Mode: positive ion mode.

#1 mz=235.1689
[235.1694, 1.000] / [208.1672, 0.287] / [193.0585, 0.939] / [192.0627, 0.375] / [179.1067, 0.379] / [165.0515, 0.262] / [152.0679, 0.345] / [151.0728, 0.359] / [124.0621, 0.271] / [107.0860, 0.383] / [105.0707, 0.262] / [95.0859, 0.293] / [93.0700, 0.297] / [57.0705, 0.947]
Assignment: Fragments with one fitting formula: 107.0860 C8H11+, 95.0859 C7H11+, 93.0700 C7H9+, 57.0705 C4H9+. Formula: undetermined. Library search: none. RT = 49 s

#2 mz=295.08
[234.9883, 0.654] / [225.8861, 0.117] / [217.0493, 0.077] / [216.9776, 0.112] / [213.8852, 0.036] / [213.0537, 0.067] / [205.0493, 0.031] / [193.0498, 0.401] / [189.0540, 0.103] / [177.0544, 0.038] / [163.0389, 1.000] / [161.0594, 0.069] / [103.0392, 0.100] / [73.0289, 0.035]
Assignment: Fragments with one fitting formula: 103.0392 C4H7O3+. Formula: undetermined. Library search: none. RT = 64 s

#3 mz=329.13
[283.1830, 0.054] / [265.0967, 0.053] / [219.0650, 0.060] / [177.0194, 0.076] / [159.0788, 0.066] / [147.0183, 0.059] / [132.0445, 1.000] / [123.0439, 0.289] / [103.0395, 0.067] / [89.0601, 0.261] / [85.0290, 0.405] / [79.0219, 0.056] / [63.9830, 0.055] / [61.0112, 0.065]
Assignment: Fragments with one fitting formula: 123.0439 C7H7O2+, 103.0395 C4H7O3+, 89.0601 C4H9O2+, 85.0290 C4H5O2+. Commonly read as 89.0601 (polyethylene glycol unit), though other structures fit. Formula: undetermined. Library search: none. RT = 68 s

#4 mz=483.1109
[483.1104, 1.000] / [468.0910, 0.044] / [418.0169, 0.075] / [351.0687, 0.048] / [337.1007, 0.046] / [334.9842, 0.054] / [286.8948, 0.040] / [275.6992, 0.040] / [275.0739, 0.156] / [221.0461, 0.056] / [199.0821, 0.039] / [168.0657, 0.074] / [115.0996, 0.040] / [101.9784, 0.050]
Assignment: Fragments with one fitting formula: 168.0657 C8H10NO3+. Formula: undetermined. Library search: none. RT = 70 s

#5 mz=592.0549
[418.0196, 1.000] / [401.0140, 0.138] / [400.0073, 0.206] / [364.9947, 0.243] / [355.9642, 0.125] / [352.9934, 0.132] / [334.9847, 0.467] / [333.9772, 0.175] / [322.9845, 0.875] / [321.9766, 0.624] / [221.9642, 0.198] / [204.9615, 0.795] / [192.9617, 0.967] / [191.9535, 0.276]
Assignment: Reads as inorganic or metal-containing ion. (p = 0.65). RT = 71 s

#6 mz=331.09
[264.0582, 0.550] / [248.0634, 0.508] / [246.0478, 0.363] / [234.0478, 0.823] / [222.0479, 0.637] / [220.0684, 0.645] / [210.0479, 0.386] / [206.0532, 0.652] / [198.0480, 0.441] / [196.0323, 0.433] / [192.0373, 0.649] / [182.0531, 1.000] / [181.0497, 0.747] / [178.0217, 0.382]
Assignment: Formula: undetermined. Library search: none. RT = 72 s

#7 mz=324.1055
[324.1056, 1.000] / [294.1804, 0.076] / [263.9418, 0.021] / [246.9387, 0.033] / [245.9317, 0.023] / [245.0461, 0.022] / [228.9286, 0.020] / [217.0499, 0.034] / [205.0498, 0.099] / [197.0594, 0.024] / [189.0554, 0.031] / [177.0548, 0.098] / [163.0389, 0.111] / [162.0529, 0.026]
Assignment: Formula: undetermined. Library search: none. RT = 74 s

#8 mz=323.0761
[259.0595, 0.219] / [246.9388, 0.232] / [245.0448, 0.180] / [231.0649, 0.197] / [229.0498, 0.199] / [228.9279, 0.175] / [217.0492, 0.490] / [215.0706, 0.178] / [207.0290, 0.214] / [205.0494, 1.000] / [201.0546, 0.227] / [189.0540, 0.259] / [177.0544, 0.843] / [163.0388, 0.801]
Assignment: Formula: undetermined. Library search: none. RT = 76 s

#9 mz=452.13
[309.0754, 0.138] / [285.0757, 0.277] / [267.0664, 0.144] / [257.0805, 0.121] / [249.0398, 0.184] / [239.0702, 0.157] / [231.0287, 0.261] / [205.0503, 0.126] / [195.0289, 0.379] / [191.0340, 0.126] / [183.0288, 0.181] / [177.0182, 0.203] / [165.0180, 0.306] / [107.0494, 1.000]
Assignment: Fragments with one fitting formula: 107.0494 C7H7O+. Formula: undetermined. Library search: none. RT = 77 s

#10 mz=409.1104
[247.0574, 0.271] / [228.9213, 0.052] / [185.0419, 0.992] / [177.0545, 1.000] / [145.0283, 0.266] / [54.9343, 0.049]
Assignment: Formula: undetermined. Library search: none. RT = 92 s

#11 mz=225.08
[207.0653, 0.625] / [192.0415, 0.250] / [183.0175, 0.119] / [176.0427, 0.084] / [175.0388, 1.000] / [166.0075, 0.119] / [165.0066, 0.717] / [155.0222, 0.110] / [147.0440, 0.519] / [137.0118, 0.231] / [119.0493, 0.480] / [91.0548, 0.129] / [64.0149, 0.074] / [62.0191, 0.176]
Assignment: Probably not a sample metabolite as such: calcium adduct ion, CaC10H17O3+. (p = 0.51). RT = 93 s

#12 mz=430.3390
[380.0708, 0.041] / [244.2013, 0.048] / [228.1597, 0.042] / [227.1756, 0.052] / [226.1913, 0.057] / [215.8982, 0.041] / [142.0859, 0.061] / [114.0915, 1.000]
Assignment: Fragments with one fitting formula: 114.0915 C6H12NO+. Formula: undetermined. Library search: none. RT = 94 s

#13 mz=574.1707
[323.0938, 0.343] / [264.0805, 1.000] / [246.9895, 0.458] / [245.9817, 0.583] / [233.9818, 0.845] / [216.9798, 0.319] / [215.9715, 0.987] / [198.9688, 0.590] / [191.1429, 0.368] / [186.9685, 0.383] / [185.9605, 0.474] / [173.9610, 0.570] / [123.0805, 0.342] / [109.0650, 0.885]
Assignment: Fragments with one fitting formula: 123.0805 C8H11O+, 109.0650 C7H9O+. Formula: undetermined. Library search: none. RT = 96 s

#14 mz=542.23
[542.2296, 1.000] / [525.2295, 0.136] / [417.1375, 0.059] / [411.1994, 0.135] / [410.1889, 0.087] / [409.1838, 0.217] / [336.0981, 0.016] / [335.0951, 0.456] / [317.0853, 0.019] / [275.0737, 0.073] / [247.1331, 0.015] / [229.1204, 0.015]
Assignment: Best ion formula, uncertain: C24H38NaO12+. The selected precursor is its M+1 isotope peak. (p = 0.73). RT = 96 s

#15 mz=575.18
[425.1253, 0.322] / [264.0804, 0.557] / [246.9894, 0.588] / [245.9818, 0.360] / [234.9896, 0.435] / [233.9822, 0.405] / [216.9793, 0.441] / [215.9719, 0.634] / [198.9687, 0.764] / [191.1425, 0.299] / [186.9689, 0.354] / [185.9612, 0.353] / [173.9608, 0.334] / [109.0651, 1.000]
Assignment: Fragments with one fitting formula: 109.0651 C7H9O+. Formula: undetermined. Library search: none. RT = 96 s

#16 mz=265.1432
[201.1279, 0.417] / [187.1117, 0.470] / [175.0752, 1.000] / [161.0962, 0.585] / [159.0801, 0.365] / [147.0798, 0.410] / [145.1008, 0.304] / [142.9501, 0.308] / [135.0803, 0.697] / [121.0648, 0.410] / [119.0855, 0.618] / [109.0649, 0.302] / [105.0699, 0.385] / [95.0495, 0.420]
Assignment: Fragments with one fitting formula: 135.0803 C9H11O+, 121.0648 C8H9O+, 119.0855 C9H11+, 109.0649 C7H9O+, 105.0699 C8H9+, 95.0495 C6H7O+. Formula: undetermined. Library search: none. RT = 100 s

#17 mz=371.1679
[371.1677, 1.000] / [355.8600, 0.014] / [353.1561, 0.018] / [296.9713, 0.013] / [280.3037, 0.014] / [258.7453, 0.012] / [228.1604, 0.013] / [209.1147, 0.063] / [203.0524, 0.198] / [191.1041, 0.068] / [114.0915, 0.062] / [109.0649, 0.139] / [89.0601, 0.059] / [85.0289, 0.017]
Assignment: Fragments with one fitting formula: 114.0915 C6H12NO+, 109.0649 C7H9O+, 89.0601 C4H9O2+, 85.0289 C4H5O2+. Commonly read as 89.0601 (polyethylene glycol unit), though other structures fit. Formula: undetermined. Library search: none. RT = 105 s

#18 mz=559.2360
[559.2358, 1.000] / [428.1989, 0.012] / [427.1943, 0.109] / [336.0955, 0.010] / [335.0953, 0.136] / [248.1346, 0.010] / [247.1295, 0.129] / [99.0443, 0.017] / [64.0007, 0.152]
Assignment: Fragments with one fitting formula: 99.0443 C5H7O2+. Formula: undetermined. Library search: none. RT = 108 s

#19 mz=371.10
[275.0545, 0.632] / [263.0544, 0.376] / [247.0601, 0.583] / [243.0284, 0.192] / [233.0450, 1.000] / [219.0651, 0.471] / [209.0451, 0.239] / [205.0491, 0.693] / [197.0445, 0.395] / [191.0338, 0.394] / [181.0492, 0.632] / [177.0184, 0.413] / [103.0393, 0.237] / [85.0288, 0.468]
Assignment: Fragments with one fitting formula: 103.0393 C4H7O3+, 85.0288 C4H5O2+. Formula: undetermined. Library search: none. RT = 111 s

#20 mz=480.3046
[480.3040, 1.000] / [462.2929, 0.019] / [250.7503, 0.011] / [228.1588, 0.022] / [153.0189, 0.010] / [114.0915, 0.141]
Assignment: Fragments with one fitting formula: 114.0915 C6H12NO+. Formula: undetermined. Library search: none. RT = 120 s

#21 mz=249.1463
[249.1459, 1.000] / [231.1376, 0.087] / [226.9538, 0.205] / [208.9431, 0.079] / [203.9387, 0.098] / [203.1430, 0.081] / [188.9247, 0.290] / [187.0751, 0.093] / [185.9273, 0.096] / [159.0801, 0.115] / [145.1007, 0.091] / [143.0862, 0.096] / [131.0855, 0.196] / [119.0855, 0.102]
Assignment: Formula: undetermined. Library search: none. RT = 121 s

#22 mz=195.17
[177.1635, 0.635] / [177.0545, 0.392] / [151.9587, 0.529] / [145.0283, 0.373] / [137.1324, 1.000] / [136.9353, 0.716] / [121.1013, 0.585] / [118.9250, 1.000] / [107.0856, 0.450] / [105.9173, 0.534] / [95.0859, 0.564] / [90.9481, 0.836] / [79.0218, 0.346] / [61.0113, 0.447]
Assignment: Formula: undetermined. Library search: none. RT = 123 s

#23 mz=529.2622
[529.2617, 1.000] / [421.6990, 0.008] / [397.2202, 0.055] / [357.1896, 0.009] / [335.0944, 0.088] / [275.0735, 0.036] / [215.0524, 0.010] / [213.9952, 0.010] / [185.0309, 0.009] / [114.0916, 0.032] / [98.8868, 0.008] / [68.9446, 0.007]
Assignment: Fragments with one fitting formula: 114.0916 C6H12NO+. Formula: undetermined. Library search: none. RT = 124 s

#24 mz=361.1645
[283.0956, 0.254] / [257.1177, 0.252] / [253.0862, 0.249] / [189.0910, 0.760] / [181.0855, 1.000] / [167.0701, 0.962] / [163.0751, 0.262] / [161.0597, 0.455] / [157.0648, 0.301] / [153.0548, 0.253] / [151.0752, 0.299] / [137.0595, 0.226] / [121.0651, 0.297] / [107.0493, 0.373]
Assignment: Possibly a dimer of the ion at 181.0855. Fragments with one fitting formula: 153.0548 C8H9O3+, 121.0651 C8H9O+, 107.0493 C7H7O+. Formula: undetermined. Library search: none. RT = 126 s

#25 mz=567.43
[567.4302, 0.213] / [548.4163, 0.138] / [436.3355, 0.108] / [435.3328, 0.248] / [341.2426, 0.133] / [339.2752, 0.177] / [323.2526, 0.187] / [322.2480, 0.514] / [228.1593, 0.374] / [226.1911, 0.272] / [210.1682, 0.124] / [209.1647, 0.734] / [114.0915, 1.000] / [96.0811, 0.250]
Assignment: Fragments with one fitting formula: 114.0915 C6H12NO+, 96.0811 C6H10N+. Formula: undetermined. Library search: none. RT = 129 s

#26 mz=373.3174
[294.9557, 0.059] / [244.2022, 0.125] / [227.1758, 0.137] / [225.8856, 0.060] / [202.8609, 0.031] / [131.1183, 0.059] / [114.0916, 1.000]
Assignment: Fragments with one fitting formula: 131.1183 C6H15N2O+, 114.0916 C6H12NO+. Formula: undetermined. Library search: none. RT = 132 s

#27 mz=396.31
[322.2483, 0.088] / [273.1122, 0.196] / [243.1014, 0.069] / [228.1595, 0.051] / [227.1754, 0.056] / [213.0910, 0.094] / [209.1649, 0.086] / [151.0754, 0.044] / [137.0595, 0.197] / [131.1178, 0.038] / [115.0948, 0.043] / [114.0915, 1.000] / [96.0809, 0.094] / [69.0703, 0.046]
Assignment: Fragments with one fitting formula: 114.0915 C6H12NO+, 96.0809 C6H10N+. Formula: undetermined. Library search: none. RT = 133 s

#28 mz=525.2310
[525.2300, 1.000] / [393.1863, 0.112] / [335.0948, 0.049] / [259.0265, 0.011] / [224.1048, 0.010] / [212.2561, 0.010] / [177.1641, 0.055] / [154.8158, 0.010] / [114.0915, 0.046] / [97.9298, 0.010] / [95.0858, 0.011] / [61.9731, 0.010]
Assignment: Fragments with one fitting formula: 114.0915 C6H12NO+, 95.0858 C7H11+. Formula: undetermined. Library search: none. RT = 135 s

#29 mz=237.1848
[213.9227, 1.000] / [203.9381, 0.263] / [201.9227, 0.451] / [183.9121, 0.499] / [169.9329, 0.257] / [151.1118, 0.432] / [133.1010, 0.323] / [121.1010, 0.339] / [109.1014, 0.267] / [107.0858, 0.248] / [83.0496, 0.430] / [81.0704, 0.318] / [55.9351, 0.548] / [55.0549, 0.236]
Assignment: Fragments with one fitting formula: 151.1118 C10H15O+, 109.1014 C8H13+, 107.0858 C8H11+, 83.0496 C5H7O+, 81.0704 C6H9+. Formula: undetermined. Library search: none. RT = 135 s

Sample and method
Species: Euphorbiaceae
Acquired on: Q-Exactive Plus
Preparation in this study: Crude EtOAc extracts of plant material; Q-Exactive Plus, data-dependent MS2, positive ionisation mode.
Material: plant crude extract
Extract: ethyl acetate
Method: Q-Exactive Plus, ddMS2, positive mode
Setting: New Caledonia
Study: New Caledonian Euphorbiaceae part1
Accession: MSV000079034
